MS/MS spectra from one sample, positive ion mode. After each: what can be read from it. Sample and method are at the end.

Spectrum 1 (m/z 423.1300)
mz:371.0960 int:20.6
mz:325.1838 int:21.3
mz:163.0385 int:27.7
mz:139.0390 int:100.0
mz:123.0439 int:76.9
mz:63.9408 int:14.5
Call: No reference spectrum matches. Formula: undetermined. Low-mass fragments fit 139.0390 C7H7O3+, 123.0439 C7H7O2+. Retention 1.8 min.

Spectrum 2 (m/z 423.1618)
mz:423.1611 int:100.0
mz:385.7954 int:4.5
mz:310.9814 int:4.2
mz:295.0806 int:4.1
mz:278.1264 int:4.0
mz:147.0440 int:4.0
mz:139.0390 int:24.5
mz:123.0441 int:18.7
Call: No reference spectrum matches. Formula candidates: C19H28NaO9+ 0.51. Top candidate: [M+Na]+ of C19H28O9. Low-mass fragments fit 139.0390 C7H7O3+, 123.0441 C7H7O2+. Retention 1.9 min.

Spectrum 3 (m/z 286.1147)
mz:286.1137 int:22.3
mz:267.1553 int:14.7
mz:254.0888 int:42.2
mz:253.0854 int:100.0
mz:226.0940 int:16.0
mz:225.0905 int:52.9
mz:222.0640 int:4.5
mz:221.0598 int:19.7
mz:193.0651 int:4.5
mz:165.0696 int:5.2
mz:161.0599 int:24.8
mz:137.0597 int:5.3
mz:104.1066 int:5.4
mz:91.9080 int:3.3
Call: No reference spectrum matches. Formula: undetermined. Low-mass fragments fit 137.0597 C8H9O2+, 104.1066 C5H14NO+. Retention 1.9 min.

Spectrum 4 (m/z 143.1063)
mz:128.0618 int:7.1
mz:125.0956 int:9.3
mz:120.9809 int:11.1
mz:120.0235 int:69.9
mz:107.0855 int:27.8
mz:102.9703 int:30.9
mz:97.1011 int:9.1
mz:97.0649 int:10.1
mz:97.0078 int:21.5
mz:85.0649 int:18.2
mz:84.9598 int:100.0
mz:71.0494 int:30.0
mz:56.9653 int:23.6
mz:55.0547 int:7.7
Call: The ion is C8H15O2+. Some main peaks are unassigned, so the spectrum may be mixed. Retention 2.0 min.

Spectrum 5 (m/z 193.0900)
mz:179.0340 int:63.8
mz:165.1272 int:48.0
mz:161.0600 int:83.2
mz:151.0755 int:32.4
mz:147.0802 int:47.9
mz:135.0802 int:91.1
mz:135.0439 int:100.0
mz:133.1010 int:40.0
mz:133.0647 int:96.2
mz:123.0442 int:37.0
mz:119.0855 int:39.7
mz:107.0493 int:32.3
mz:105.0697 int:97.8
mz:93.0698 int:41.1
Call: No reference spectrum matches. Formula: undetermined. Low-mass fragments fit 133.1010 C10H13+, 119.0855 C9H11+. Retention 2.0 min.

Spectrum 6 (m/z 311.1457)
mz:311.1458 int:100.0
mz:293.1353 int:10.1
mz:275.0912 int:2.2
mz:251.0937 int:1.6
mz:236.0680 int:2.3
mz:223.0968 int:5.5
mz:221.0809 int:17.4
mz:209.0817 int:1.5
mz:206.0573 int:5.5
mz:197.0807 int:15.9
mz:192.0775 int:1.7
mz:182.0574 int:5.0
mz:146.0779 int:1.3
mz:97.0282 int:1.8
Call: Tentative composition C14H24NaO6+. A better scan would help confirm this. Retention 2.1 min.

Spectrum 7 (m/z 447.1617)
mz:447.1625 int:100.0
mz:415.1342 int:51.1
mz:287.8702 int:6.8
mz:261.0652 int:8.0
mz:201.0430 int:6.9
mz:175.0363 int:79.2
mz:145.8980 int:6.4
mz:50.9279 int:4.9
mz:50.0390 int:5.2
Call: Tentative composition C21H28NaO9+. Retention 2.1 min.

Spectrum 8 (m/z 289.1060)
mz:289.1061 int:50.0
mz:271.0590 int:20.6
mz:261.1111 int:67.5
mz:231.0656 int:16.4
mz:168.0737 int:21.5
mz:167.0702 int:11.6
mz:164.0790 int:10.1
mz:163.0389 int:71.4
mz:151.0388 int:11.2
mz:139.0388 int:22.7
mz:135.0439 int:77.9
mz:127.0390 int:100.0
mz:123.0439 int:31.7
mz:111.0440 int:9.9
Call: Tentative composition C16H17O5+. This ion alone may not settle the call. Retention 2.5 min.

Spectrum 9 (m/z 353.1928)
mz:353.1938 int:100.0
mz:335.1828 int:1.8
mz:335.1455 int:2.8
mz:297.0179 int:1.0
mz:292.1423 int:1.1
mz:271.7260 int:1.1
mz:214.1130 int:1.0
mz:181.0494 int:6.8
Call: Tentative composition C17H30NaO6+. A better scan would help confirm this. Retention 2.5 min.

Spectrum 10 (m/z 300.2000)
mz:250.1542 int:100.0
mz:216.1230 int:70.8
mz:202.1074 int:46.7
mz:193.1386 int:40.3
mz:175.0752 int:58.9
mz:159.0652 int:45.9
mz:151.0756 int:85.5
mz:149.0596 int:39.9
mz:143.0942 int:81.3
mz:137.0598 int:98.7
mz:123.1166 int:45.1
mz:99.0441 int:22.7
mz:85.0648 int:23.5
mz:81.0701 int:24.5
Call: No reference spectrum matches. Formula: undetermined. Low-mass fragments fit 123.1166 C9H15+, 99.0441 C5H7O2+, 85.0648 C5H9O+, 81.0701 C6H9+. Retention 2.5 min.

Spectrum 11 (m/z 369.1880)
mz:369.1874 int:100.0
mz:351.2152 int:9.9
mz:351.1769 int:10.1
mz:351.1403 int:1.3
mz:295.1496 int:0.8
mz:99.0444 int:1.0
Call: Tentative composition C17H30NaO7+. This ion alone may not settle the call. Retention 2.6 min.

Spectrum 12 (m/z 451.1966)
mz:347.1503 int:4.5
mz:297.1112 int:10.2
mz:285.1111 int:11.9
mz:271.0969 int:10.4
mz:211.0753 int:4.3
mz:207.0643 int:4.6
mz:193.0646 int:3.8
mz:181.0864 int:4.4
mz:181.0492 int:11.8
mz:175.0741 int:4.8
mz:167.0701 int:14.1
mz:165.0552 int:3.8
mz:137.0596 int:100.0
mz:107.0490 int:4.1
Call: Tentative composition C23H31O9+. Retention 2.7 min.

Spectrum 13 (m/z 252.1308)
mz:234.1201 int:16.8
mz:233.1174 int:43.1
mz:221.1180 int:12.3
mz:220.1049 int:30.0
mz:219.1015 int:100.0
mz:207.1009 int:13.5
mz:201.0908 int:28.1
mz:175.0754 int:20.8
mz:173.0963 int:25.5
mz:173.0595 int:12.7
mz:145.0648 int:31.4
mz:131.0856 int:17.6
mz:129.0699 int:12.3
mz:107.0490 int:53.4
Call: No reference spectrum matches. Formula: undetermined. Retention 2.8 min.

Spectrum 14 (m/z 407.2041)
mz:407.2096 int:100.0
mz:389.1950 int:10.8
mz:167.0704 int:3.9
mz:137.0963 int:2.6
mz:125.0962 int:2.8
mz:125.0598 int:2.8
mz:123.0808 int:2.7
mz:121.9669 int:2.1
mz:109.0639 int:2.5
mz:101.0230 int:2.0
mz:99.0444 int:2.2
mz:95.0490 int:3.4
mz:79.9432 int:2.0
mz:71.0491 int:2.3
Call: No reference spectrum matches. Formula: undetermined. Neutral losses: H2O to 389.1950. Low-mass fragments fit 167.0704 C9H11O3+, 137.0963 C9H13O+, 125.0598 C7H9O2+, 101.0230 C4H5O3+, 99.0444 C5H7O2+, 95.0490 C6H7O+, 71.0491 C4H7O+. Retention 2.9 min.

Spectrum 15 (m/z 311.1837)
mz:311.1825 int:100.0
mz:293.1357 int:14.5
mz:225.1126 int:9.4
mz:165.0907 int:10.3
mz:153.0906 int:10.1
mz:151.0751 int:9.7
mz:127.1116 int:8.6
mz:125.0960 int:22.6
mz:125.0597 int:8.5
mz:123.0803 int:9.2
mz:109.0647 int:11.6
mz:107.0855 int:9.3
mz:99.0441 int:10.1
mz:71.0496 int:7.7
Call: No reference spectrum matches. Formula: undetermined. Low-mass fragments fit 127.1116 C8H15O+, 125.0597 C7H9O2+, 109.0647 C7H9O+, 107.0855 C8H11+, 99.0441 C5H7O2+, 71.0496 C4H7O+. Retention 2.9 min.

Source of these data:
Species: Homo sapiens
Instrument: Q Exactive
Study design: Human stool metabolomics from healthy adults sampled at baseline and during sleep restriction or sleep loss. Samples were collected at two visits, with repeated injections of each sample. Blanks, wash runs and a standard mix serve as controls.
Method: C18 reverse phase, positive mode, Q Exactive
Extract: ethanol-water (9:1)
Treatment: sleep restriction/sleep loss
Time: visit 1
Material: stool
Study: ONR Primary - Stool
